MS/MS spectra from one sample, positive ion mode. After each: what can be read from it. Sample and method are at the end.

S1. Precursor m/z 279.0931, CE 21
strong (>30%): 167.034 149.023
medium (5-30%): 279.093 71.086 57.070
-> No confident formula. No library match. The spectrum may be mixed. It comes off at 895 s.

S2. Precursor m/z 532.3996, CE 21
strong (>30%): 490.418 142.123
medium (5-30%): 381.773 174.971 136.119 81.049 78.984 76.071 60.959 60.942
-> Tentative composition C32H54NO5+. Some main peaks are unassigned, so the spectrum may be mixed. The spectrum may be mixed. It comes off at 896 s.

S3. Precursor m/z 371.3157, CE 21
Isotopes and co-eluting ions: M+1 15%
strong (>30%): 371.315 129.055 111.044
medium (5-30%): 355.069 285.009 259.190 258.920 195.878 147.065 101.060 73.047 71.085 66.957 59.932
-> Likely Di(2-ethylhexyl) adipate, CCCCC(CC)COC(=O)CCCCC(=O)OCC(CC)CCCC (C22H42O4, [M+H]+). Estimated probability 0.72. It comes off at 900 s.
Ranked candidates for C22H42O4 [M+H]+: Di(2-ethylhexyl) adipate, CCCCC(CC)COC(=O)CCCCC(=O)OCC(CC)CCCC 0.72; Dioctyl adipate, CCCCCCCCOC(=O)CCCCC(=O)OCCCCCCCC 0.07; not listed 0.21
Fragment ions: 71.085 C5H11+; 101.060 C5H9O2+; 111.044 C6H7O2+; 129.055 C6H9O3+; 147.065 C6H11O4+; 259.190 C14H27O4+ from *OC(=O)CCCCC(=O)OCC(CC)CCCC; 371.315 precursor

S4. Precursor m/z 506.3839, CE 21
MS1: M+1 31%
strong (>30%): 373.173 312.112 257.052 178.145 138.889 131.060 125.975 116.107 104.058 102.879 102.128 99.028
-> Tentative composition C30H52NO5+. Some main peaks are unassigned, so the spectrum may be mixed. It comes off at 900 s.

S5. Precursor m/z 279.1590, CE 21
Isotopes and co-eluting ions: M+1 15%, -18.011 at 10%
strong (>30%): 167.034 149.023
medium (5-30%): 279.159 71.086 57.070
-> [M+H]+ of C16H22O4; best candidate, uncertain: MEHP, CCCCC(CC)COC(=O)c1ccccc1C(=O)O. Class: Benzene and substituted derivatives. Estimated probability 0.67. It comes off at 896 s.
Ranked candidates for C16H22O4 [M+H]+: MEHP, CCCCC(CC)COC(=O)c1ccccc1C(=O)O 0.67; Octyl hydrogen phthalate, CCCCCCCCOC(=O)c1ccccc1C(=O)O 0.04; not listed 0.29
Fragment ions: 57.070 C4H9+; 71.086 C5H11+; 149.023 C8H5O3+ (loss of C8H18O); 167.034 C8H7O4+ (loss of C8H16); 279.159 precursor

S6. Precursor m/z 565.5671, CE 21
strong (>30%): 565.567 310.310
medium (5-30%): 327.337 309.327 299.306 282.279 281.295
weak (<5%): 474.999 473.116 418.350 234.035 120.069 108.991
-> [M+H]+ of C36H72N2O2; probably N-[2-(hexadecanoylamino)ethyl]octadecanamide, CCCCCCCCCCCCCCCCCC(=O)NCCNC(=O)CCCCCCCCCCCCCCC or a near isomer. Estimated probability 0.72. It comes off at 905 s.
Ranked candidates for C36H72N2O2 [M+H]+: N-[2-(hexadecanoylamino)ethyl]octadecanamide, CCCCCCCCCCCCCCCCCC(=O)NCCNC(=O)CCCCCCCCCCCCCCC 0.72; not listed 0.28
Fragment ions: 281.295 C18H37N2+; 282.279 C18H36NO+; 299.306 C18H39N2O+; 309.327 C20H41N2+; 310.310 C20H40NO+; 327.337 C20H43N2O+; 565.567 precursor

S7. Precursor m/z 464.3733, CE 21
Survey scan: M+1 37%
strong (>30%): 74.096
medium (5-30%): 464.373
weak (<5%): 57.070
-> Tentative composition C28H50NO4+. Estimated probability 0.78. It comes off at 896 s.
Fragment ions: 74.096 C4H12N+; 464.373 precursor

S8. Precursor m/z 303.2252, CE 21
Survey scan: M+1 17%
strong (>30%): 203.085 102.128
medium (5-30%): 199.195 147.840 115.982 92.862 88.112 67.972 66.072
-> No confident formula. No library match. It comes off at 899 s.

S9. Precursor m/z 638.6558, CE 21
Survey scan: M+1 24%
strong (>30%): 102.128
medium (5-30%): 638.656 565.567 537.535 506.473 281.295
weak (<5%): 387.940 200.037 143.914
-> Tentative formulas, best first: C40H84N3O2+ (score 0.44, explains 76%). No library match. It comes off at 900 s.

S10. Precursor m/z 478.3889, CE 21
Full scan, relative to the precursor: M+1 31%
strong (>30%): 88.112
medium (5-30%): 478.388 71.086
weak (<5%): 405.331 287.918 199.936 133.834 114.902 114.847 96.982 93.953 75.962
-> Tentative composition C29H52NO4+. Class: Steroids and steroid derivatives. Estimated probability 0.87. It comes off at 904 s.
Fragment ions: 71.086 C5H11+; 88.112 C5H14N+; 478.388 precursor

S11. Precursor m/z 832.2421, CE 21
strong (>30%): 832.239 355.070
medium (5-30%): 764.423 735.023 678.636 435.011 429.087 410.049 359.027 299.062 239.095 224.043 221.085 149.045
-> Reads as siloxane background ion. Estimated probability 0.95. It comes off at 898 s.

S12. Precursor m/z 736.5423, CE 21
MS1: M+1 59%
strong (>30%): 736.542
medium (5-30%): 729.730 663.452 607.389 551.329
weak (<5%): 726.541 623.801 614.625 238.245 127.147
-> Tentative formulas, best first: C46H75NO4P+ (score 0.21, explains 48%). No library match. It comes off at 901 s.

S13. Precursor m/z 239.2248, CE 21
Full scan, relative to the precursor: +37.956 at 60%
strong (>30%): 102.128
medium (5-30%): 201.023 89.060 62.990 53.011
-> No confident formula. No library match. It comes off at 899 s.

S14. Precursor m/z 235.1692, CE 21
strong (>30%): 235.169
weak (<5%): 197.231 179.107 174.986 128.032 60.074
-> Tentative composition C15H23O2+. It comes off at 903 s.

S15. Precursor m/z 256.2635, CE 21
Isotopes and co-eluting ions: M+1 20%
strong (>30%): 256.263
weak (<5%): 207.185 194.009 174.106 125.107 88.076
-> Ion formula C16H34NO+; adduct and structure open. Possibly formed in the source. It comes off at 899 s.

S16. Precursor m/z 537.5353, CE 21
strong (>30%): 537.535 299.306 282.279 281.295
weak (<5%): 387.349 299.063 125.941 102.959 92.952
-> [M+H]+ of C34H68N2O2; probably N-[2-(hexadecanoylamino)ethyl]hexadecanamide, CCCCCCCCCCCCCCCC(=O)NCCNC(=O)CCCCCCCCCCCCCCC or a near isomer. Class: Fatty Acyls. Estimated probability 0.72. It comes off at 903 s.
Ranked candidates for C34H68N2O2 [M+H]+: N-[2-(hexadecanoylamino)ethyl]hexadecanamide, CCCCCCCCCCCCCCCC(=O)NCCNC(=O)CCCCCCCCCCCCCCC 0.72; 2-hexyl-N-[2-(2-hexyldecanoylamino)ethyl]decanamide, CCCCCCCCC(CCCCCC)C(=O)NCCNC(=O)C(CCCCCC)CCCCCCCC 0.04; not listed 0.24
Fragment ions: 281.295 C18H37N2+; 282.279 C18H36NO+; 299.306 C18H39N2O+; 537.535 precursor

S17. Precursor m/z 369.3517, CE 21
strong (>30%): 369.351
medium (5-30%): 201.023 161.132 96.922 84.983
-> Ion formula C27H45+; adduct and structure open. A better scan would help confirm this. It comes off at 904 s.

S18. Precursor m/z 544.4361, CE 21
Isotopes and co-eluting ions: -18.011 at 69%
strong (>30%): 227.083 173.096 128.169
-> Tentative composition C34H58NO4+. It comes off at 894 s.

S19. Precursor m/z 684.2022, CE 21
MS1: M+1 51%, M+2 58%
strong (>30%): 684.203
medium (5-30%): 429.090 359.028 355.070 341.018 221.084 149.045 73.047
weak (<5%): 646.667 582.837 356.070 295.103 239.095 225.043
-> Reads as siloxane background ion. Estimated probability 0.95. It comes off at 898 s.

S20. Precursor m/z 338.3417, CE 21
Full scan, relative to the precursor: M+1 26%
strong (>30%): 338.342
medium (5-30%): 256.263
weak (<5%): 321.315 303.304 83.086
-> Ion C22H44NO+, likely [M+H]+ of C22H43NO; structure open. Estimated probability 0.75. It comes off at 901 s.
Ranked candidates for C22H43NO [M+H]+: N-cyclohexylhexadecanamide, CCCCCCCCCCCCCCCC(=O)NC1CCCCC1 0.11; not listed 0.89
Fragment ions: 83.086 C6H11+; 256.263 C16H34NO+ (loss of C6H10); 303.304 C22H39+ (loss of H2O + NH3); 321.315 C22H41O+ (loss of NH3); 338.342 precursor

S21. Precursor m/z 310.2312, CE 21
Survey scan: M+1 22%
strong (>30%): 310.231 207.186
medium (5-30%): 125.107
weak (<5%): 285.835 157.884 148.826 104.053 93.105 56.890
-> [M+H]+ of C17H31N3S; best candidate, uncertain: N,N'-dicyclohexylthiomorpholine-4-carboximidamide, C1CCC(N=C(NC2CCCCC2)N2CCSCC2)CC1. Estimated probability 0.57. It comes off at 900 s.
Ranked candidates for C17H31N3S [M+H]+: N,N'-dicyclohexylthiomorpholine-4-carboximidamide, C1CCC(N=C(NC2CCCCC2)N2CCSCC2)CC1 0.57; not listed 0.43
Fragment ions: 125.107 C7H13N2+ (loss of C10H19NS); 207.186 C13H23N2+ (loss of C4H9NS); 310.231 precursor

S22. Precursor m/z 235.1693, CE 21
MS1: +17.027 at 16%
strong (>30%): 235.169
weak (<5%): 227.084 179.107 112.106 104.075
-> Tentative composition C15H23O2+. It comes off at 895 s.

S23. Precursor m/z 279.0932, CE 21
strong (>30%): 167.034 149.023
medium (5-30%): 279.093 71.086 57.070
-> Tentative composition C18H16OP+. The call may need more than this one scan. Some main peaks are unassigned, so the spectrum may be mixed. The spectrum may be mixed. It comes off at 905 s.

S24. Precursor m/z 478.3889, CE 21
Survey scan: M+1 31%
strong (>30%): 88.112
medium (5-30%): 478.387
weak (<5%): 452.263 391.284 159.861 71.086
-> Tentative composition C29H52NO4+. Estimated probability 0.78. It comes off at 896 s.
Fragment ions: 88.112 C5H14N+; 478.387 precursor

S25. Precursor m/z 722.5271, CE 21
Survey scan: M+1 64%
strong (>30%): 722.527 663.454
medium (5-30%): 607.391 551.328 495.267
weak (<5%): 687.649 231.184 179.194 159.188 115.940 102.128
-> Losses from the precursor: C3H9N to 663.454. Tentative formulas, best first: C45H73NO4P+ (score 0.38, explains 73%). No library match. It comes off at 902 s.

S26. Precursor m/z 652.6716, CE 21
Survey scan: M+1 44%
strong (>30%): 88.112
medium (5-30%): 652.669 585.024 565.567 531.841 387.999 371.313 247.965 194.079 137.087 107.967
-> Tentative formulas, best first: C41H86N3O2+ (score 0.21, explains 38%). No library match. It comes off at 897 s.

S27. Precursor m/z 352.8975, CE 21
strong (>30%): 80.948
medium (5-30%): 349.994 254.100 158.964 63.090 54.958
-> Reads as inorganic or metal-containing ion. Estimated probability 0.65. It comes off at 900 s.

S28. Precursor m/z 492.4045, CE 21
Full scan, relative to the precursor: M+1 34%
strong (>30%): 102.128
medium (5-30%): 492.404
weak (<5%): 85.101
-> Tentative composition C30H54NO4+. Estimated probability 0.51. It comes off at 898 s.
Fragment ions: 102.128 C6H16N+; 492.404 precursor

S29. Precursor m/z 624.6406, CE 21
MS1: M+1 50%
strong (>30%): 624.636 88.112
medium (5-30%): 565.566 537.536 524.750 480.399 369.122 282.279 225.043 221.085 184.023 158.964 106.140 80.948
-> Losses from the precursor: C3H9N to 565.566. No confident formula. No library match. It comes off at 897 s.

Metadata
Organism or sample type: Homo sapiens; human cytomegalovirus
MS platform: Thermo Orbitrap Exploris 240
Preparation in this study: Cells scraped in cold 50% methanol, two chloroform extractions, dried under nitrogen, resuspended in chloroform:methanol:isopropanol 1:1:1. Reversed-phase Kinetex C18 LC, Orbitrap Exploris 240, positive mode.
Run details: time: 72 hours post infection; strain: primary human foreskin fibroblasts (HFF); material: cultured primary fibroblast cells; method: positive mode, reversed phase C18; treatment: HCMV infection with vehicle (water)
Data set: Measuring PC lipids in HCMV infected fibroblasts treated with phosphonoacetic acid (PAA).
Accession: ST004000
